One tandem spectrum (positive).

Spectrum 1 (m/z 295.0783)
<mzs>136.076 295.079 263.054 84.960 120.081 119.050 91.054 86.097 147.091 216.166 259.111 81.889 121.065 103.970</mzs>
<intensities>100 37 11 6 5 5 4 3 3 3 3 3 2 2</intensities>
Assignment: Ion formula probably C12H16NaO7+. Another ion of the same compound would help confirm this. Much of the strong signal is not assigned to this ion. Retention 1.5 min.

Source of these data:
Source given for the study: environmental samples
Mass spectrometer: Q Exactive
Preparation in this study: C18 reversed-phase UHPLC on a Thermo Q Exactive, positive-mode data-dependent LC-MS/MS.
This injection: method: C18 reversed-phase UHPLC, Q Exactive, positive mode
Study: EMP 500 Metabolomics
